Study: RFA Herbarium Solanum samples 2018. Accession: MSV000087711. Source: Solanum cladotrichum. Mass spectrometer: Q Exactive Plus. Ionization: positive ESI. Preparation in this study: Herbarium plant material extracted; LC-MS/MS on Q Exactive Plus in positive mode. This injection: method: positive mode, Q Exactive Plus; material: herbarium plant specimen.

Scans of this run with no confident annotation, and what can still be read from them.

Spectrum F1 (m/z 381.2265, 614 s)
57.0341,8 (C3H5O+)
67.0547,7 (C5H7+)
97.1014,8 (C7H13+)
109.1013,6 (C8H13+)
125.0961,8 (C8H13O+)
135.0802,7 (C9H11O+)
159.0801,20 (C11H11O+)
189.1116,6 (C9H17O4+)
215.1426,7 (C15H19O+)
233.1530,12 (C15H21O2+)
271.1685,19 (C18H23O2+)
289.1789,55 (C18H25O3+ (C3H8O3 lost))
363.2155,100 (C21H31O5+ (H2O lost))
381.2239,6 (precursor)
Result: A weak lead: MG 18:5;O2, C21H32O6, [M+H]+. Estimated probability 0.59.

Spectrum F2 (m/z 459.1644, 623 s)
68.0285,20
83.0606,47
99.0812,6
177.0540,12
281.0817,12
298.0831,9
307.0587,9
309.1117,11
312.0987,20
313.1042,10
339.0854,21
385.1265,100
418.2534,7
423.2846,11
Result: Fragments with one fitting formula: 83.0606 C4H7N2+.

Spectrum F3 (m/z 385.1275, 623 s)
253.0842,15
267.0675,34
277.0854,13 (C18H13O3+)
281.0798,29 (C17H13O4+)
285.0771,23
298.0827,18 (C17H14O5+•)
307.0594,21 (C18H11O5+ (C3H10O2 lost))
309.1119,39 (C19H17O4+ (C2H4O3 lost))
312.0984,75 (C18H16O5+•)
313.1058,32 (C18H17O5+ (C3H4O2 lost))
339.0850,99 (C19H15O6+ (C2H6O lost))
341.1370,14 (C20H21O5+ (CO2 lost))
349.1976,17
385.1265,100 (precursor)
Result: C21H21O7+; most likely C21H20O7 as [M+H]+. No structure assigned. Estimated probability 0.71.

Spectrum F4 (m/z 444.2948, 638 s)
84.0447,32 (C4H6NO+)
95.0855,8 (C7H11+)
96.9960,7
109.1009,7 (C8H13+)
130.0497,47 (C5H8NO3+)
132.1017,11 (C6H14NO2+)
261.2204,8 (C18H29O+)
279.2313,25 (C18H31O2+)
372.2510,8
380.2781,7 (C22H38NO4+ (CH2O2 + H2O lost))
390.2620,22
408.2731,100 (C23H38NO5+ (2 H2O lost))
426.2841,21 (C23H40NO6+ (H2O lost))
444.2999,33 (precursor)
Result: Ion formula probably C23H42NO7+. Estimated probability 0.85.

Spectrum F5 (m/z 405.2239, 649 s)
67.9578,9
81.0702,2 (C6H9+)
83.0859,4 (C6H11+)
89.0237,4 (C3H5O3+)
95.0856,4 (C7H11+)
121.1009,7 (C9H13+)
135.1167,7 (C10H15+)
217.1950,4 (C16H25+)
235.2048,13 (C16H27O+)
253.2154,14 (C16H29O2+)
323.2221,11 (C19H31O4+ (C2H3NaO2 lost))
341.2314,3 (C19H33O5+ (C2HNaO lost))
369.2250,7
405.2241,100 (precursor)
Result: Ion formula probably C21H34NaO6+. Estimated probability 0.54.

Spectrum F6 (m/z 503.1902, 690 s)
275.0540,10 (C14H11O6+)
277.1062,8 (C15H17O5+)
303.0859,8 (C16H15O6+)
323.0912,15 (C19H15O5+)
325.1059,10 (C19H17O5+)
351.0849,37
353.1372,22 (C21H21O5+)
356.1243,39 (C20H20O6+•)
357.1331,11 (C20H21O6+)
383.1112,100 (C21H19O7+)
397.1285,10 (C22H21O7+)
411.1063,20
429.1541,80 (C23H25O8+ (C3H6O2 lost))
457.1481,21 (C24H25O9+ (C2H6O lost))
Result: Ion formula probably C26H31O10+. Estimated probability 0.81.
Possible structures for C26H30O10 [M+H]+ (probability): CCOC(=O)C(=Cc1cc(OC)c(O)c(OC)c1)C(=Cc1cc(OC)c(O)c(OC)c1)C(=O)OCC: 0.15; CCOC(=O)C=Cc1cc(OC)c(O)c(OC)c1C(=Cc1cc(OC)c(O)c(OC)c1)C(=O)OCC: 0.03; other: 0.82

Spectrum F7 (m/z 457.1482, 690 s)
263.0702,7 (C17H11O3+)
275.0541,42 (C14H11O6+)
277.0693,16 (C14H13O6+)
303.0855,12 (C16H15O6+)
305.1031,12
323.0903,44 (C19H15O5+)
351.0849,32 (C20H15O6+)
355.1168,11 (C20H19O6+)
356.1244,11 (C20H20O6+•)
368.0872,16
383.1114,100 (C21H19O7+ (C3H6O2 lost))
411.1062,91 (C22H19O8+ (C2H6O lost))
429.1103,9
457.1481,43 (precursor)
Result: C24H25O9+; most likely C24H24O9 as [M+H]+. No structure assigned. Estimated probability 0.79.

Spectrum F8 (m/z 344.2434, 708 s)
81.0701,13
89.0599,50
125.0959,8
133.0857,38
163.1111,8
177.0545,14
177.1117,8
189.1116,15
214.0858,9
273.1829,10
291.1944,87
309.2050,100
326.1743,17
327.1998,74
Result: Fragments with one fitting formula: 133.0857 C6H13O3+, 125.0959 C8H13O+, 89.0599 C4H9O2+, 81.0701 C6H9+. Possible markers: 133.0857 (polyethylene glycol unit), 89.0599 (polyethylene glycol unit).
